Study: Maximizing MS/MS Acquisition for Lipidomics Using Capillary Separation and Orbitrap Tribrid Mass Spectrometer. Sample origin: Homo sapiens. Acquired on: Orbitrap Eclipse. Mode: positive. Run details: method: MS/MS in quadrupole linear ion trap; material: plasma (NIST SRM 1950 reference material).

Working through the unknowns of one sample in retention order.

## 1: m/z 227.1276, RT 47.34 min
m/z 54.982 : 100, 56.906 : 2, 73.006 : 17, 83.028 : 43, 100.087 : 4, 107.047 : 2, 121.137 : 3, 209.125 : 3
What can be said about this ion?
Ion formula C12H19O4+; adduct and structure open. A better scan would help confirm this. Much of the strong signal is not assigned to this ion.

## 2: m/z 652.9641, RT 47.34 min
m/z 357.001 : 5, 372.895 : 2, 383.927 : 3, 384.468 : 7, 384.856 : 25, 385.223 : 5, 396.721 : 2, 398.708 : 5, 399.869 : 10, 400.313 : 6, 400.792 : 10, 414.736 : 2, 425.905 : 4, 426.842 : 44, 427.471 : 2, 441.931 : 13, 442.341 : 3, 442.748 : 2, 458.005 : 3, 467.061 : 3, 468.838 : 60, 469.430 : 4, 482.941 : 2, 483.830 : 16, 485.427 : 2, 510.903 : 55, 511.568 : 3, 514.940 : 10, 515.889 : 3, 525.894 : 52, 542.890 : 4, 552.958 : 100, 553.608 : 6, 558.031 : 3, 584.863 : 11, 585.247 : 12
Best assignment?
Reads as inorganic or metal-containing ion.

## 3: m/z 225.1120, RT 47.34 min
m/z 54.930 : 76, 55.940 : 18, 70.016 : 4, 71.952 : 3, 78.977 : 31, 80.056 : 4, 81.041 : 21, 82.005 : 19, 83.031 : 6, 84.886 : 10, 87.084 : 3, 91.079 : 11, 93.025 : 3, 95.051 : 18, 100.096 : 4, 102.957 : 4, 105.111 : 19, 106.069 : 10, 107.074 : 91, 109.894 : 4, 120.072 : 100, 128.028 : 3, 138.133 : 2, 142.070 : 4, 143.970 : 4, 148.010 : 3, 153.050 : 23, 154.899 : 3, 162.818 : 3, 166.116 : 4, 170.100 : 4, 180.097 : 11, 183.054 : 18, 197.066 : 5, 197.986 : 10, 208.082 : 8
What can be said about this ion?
Ion formula C12H17O4+; adduct and structure open. A better scan would help confirm this. Much of the strong signal is not assigned to this ion.

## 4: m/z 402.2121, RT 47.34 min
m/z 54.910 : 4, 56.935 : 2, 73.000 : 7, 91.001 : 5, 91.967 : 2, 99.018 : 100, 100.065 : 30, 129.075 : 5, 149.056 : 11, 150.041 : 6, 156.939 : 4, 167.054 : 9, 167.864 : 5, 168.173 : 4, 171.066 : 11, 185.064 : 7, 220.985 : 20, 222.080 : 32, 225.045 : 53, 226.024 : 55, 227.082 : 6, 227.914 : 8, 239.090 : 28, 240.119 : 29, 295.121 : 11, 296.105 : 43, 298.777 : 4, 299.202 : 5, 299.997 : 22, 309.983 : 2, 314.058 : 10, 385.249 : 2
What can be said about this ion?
Reads as siloxane background ion. A better scan would help confirm this.

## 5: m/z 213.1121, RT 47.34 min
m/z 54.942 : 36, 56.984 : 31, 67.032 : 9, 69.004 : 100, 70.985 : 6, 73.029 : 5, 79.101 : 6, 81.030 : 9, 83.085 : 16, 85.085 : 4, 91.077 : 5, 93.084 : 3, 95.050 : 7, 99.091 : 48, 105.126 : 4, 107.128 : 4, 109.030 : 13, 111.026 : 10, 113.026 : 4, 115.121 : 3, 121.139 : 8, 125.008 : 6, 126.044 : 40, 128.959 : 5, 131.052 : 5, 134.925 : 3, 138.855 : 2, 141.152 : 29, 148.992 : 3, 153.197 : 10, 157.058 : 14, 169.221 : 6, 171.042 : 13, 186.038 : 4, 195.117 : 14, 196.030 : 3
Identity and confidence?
Tentative composition C11H17O4+. A better scan would help confirm this. Much of the strong signal is not assigned to this ion.

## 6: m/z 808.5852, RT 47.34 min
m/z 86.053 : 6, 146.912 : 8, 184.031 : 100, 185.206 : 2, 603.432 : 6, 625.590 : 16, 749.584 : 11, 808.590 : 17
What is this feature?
A weak lead: PC 38:5, C46H82NO8P, [M+H]+.
Assigned peaks: m/z 808.590 precursor; m/z 749.584 C45H82O6P+; m/z 625.590 C43H77O2+

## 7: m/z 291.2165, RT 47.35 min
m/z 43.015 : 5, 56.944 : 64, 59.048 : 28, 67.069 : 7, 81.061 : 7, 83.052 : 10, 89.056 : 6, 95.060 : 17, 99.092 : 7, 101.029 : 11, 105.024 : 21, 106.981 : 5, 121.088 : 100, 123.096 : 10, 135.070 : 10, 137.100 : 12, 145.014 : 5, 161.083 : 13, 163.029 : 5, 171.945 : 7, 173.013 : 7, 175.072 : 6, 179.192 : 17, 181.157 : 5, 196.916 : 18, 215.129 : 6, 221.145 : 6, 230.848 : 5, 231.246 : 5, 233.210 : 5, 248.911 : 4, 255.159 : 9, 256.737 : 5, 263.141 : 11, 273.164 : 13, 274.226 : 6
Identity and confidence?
Unassigned.

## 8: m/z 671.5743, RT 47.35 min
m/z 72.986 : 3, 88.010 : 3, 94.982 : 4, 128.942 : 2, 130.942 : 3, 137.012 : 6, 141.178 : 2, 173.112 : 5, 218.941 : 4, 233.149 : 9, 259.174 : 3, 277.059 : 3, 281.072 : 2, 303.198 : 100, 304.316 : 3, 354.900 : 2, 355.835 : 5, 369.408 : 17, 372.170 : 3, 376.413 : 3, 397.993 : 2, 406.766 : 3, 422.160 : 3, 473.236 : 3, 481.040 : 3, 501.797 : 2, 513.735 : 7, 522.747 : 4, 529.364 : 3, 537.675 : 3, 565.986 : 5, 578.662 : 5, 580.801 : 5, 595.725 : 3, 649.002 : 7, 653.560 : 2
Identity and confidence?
Tentative composition C45H76NaO2+. This ion alone may not settle the call.

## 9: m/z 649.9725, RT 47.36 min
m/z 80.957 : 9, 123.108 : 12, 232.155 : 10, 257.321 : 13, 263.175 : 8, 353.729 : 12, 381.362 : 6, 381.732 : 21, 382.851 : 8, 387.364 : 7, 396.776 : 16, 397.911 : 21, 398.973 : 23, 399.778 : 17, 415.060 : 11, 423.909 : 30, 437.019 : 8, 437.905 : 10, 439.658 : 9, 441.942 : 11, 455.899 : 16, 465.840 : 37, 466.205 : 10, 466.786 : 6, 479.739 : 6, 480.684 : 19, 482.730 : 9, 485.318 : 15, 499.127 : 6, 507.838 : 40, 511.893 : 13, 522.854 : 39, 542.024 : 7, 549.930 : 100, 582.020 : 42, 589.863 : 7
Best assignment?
Reads as inorganic or metal-containing ion.

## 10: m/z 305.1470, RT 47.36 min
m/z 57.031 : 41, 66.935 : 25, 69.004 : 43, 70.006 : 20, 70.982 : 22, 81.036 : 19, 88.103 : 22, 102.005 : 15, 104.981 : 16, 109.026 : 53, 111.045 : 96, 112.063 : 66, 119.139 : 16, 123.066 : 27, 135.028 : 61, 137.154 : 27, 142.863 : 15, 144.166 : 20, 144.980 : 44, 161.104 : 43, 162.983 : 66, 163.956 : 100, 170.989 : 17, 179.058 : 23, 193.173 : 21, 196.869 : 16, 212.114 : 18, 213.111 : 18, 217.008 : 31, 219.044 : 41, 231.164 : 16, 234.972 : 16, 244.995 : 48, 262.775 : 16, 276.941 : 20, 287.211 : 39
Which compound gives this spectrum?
Tentative composition C14H22N2NaO4+. This ion alone may not settle the call. Much of the strong signal is not assigned to this ion.

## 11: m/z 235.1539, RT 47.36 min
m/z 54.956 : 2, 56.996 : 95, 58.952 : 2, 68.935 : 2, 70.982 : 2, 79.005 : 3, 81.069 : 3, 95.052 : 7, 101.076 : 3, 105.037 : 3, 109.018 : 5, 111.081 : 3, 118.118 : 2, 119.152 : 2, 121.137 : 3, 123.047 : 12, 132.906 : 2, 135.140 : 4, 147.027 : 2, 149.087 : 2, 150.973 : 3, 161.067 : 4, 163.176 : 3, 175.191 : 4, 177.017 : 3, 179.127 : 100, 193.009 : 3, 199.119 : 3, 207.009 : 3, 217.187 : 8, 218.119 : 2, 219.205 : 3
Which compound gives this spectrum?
Tentative composition C11H23O5+.
Assigned peaks: m/z 179.127 C8H19O4+; m/z 56.996 C2HO2+

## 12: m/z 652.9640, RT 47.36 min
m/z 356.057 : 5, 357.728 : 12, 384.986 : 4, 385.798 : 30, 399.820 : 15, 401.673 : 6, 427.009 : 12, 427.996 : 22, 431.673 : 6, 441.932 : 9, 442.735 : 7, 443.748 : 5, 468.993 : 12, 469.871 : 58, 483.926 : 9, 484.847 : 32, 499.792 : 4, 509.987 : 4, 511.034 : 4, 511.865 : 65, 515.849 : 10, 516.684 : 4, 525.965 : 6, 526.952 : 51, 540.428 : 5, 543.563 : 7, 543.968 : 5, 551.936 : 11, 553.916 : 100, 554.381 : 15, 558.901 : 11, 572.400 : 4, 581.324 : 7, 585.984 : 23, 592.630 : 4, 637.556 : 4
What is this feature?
Reads as inorganic or metal-containing ion.

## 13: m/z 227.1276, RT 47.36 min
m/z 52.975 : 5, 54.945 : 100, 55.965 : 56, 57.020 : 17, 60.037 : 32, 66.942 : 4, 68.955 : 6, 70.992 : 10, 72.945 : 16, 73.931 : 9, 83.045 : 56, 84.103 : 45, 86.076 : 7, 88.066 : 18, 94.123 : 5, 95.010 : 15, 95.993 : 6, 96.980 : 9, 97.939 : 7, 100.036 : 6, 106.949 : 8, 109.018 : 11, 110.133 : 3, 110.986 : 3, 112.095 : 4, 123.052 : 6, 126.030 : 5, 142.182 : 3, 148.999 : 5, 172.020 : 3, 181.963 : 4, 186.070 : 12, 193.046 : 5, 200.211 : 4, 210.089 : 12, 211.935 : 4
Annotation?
Ion formula C12H19O4+; adduct and structure open. A better scan would help confirm this. Much of the strong signal is not assigned to this ion.

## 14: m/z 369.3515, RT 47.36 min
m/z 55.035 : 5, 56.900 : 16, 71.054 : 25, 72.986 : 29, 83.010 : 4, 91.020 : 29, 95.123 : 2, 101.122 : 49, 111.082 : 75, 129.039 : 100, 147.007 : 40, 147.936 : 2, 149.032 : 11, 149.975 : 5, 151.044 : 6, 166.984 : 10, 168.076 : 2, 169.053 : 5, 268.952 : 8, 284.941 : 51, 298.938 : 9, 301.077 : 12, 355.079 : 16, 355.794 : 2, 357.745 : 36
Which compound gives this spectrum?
Tentative composition C27H45+. Possibly formed in the source. Much of the strong signal is not assigned to this ion.

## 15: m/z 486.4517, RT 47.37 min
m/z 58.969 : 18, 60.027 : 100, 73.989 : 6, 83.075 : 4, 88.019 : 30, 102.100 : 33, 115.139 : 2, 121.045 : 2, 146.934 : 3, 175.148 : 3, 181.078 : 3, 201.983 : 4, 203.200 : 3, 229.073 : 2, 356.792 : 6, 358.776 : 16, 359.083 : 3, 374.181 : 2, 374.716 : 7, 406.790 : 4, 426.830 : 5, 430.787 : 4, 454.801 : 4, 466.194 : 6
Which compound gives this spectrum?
Tentative composition C29H60NO4+. Much of the strong signal is not assigned to this ion.

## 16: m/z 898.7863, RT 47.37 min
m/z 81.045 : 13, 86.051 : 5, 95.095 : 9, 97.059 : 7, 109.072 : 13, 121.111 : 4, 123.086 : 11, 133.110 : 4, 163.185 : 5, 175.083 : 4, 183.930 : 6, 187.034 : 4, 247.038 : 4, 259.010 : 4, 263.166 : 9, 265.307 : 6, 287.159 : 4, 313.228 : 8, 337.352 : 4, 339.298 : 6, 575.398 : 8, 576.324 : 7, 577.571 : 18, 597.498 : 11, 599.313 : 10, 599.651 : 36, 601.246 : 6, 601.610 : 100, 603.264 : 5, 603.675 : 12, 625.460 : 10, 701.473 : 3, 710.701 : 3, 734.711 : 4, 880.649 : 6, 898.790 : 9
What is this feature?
Tentative composition C57H104NO6+.
